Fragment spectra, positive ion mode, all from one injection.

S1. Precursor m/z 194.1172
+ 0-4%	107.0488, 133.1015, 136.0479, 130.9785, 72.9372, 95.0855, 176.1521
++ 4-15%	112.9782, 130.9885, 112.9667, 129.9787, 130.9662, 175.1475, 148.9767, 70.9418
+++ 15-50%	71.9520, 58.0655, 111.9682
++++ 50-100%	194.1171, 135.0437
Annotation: C11H16NO2+; most likely C11H16NO2 as [M]+. No structure assigned. Retention time: 6.4 min.

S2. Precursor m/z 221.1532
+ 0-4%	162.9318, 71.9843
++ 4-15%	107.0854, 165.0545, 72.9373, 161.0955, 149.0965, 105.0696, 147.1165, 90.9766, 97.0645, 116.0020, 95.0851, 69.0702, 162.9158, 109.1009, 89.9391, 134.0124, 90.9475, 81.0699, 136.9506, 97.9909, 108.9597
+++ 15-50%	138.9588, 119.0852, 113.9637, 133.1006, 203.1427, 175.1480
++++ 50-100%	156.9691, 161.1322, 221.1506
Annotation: Precursor loses H2O to 203.1427, CH2O2 to 175.1480, C2H4O2 to 161.1322. Low-mass fragments fit 161.1322 C12H17+, 147.1165 C11H15+, 133.1006 C10H13+, 119.0852 C9H11+, 107.0854 C8H11+, 105.0696 C8H9+, 97.0645 C6H9O+, 95.0851 C7H11+, 69.0702 C5H9+. Retention time: 6.4 min.

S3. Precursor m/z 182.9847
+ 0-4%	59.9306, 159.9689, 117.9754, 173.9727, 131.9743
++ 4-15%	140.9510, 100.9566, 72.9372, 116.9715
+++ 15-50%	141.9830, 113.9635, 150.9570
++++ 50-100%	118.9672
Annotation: Reads as inorganic or metal-containing ion. Estimated probability 0.80. Retention time: 6.4 min.

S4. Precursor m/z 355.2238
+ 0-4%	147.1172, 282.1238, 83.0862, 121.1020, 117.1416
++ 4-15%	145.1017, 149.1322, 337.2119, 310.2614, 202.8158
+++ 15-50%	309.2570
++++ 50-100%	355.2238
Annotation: Tentative composition C21H32NaO3+. A better scan would help confirm this. Retention time: 6.5 min.

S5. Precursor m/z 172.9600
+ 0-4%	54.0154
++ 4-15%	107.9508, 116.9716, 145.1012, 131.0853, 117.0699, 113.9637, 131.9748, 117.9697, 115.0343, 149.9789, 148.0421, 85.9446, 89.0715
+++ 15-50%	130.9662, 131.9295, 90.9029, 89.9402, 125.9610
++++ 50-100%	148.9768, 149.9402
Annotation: Reads as inorganic or metal-containing ion. Estimated probability 0.80. Retention time: 6.5 min.

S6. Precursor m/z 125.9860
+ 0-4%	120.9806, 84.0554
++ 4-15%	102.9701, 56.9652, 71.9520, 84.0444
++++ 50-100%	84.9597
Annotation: Likely calcium adduct ion: CaC3H4NO2+. Estimated probability 0.65. Retention time: 6.5 min.

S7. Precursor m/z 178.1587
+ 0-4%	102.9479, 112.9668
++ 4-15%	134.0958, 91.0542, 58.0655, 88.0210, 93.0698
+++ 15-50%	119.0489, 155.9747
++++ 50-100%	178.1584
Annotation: Tentative composition C12H20N+. Retention time: 6.5 min.

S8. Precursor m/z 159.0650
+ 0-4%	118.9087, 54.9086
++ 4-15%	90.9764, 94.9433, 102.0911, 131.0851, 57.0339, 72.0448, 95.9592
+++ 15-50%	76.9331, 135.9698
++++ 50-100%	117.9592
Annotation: Reads as inorganic or metal-containing ion. Estimated probability 0.80. Retention time: 6.6 min.

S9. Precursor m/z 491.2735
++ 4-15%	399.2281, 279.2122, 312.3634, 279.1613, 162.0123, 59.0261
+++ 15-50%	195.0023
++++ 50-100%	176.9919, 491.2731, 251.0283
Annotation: A weak lead: LPG O-16:1, C22H45O8P, [M+Na]+. Estimated probability 0.69. Retention time: 6.6 min.
Peaks: 176.9919: C3H7NaO5P+ | 195.0023: C3H9NaO6P+ | 251.0283: C6H13NaO7P+ | 399.2281: C21H36O5P+ loss of CH9NaO3 | 491.2731: C22H45NaO8P+ precursor

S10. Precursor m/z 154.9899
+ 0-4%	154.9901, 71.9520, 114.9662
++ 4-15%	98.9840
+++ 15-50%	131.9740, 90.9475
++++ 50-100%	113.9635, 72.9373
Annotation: Reads as inorganic or metal-containing ion. Estimated probability 0.80. Retention time: 6.7 min.

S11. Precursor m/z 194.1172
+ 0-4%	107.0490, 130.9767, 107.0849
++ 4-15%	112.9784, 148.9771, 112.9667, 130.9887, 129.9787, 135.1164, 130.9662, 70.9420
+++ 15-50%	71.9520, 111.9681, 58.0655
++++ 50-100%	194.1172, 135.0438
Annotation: C11H16NO2+; most likely C11H16NO2 as [M]+. No structure assigned. Estimated probability 0.73. Retention time: 6.7 min.
Chance of each structure for C11H16NO2 [M]+: 0.53 (4-carboxyphenyl)methyl-trimethylazanium, C[N+](C)(C)Cc1ccc(C(=O)O)cc1 | 0.47 not listed
Peaks: 58.0655: C3H8N+ | 135.0438: C8H7O2+ loss of C3H9N | 135.1164: C10H15+ loss of CHNO2 | 194.1172: C11H16NO2+ precursor

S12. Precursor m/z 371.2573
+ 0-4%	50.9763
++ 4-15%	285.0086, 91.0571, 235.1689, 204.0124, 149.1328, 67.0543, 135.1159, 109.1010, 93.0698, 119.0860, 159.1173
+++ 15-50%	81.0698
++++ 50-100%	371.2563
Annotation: Tentative composition C24H35O3+. Estimated probability 0.81. Retention time: 6.7 min.
Peaks: 67.0543: C5H7+ | 81.0698: C6H9+ | 93.0698: C7H9+ | 109.1010: C8H13+ | 119.0860: C9H11+ | 135.1159: C10H15+ | 149.1328: C11H17+ | 159.1173: C12H15+ | 235.1689: C15H23O2+ | 371.2563: C24H35O3+ precursor

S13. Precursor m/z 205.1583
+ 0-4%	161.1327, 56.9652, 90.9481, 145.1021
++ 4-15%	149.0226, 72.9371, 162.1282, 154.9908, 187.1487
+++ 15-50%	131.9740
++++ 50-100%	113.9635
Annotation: Composition C14H21O+; not identified further. Some main peaks are unassigned, so the spectrum may be mixed. Retention time: 6.8 min.

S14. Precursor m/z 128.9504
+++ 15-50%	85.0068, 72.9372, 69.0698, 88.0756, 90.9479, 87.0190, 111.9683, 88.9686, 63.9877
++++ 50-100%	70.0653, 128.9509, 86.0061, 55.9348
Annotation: Likely iron adduct ion: FeC2H3NO2+. A better scan would help confirm this. Estimated probability 0.95. Retention time: 6.8 min.

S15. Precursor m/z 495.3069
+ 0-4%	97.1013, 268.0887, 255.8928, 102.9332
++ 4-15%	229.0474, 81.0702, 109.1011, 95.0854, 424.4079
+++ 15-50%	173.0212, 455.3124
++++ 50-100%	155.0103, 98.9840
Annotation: C24H48O8P+; most likely C24H47O8P as [M+H]+. No structure assigned. Likely class: Glycerophospholipids. Estimated probability 0.97. Retention time: 6.8 min.
Peaks: 81.0702: C6H9+ | 95.0854: C7H11+ | 98.9840: H4O4P+ | 109.1011: C8H13+ | 155.0103: C3H8O5P+ | 173.0212: C3H10O6P+ | 229.0474: C6H14O7P+

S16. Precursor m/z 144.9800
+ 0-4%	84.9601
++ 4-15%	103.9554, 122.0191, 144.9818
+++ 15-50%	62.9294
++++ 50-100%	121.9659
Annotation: Reads as inorganic or metal-containing ion. Estimated probability 0.80. Retention time: 6.8 min.

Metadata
Species: Rattus norvegicus
Mass spectrometer: Q Exactive
Study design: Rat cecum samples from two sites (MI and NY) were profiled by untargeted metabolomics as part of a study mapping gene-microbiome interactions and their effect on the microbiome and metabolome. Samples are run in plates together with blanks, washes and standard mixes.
This injection: method: C18 reverse phase, positive mode, Q Exactive; material: cecum; setting: site MI; extract: 50% MeOH
Title: CMI - SEED - Cecum Metabolomics
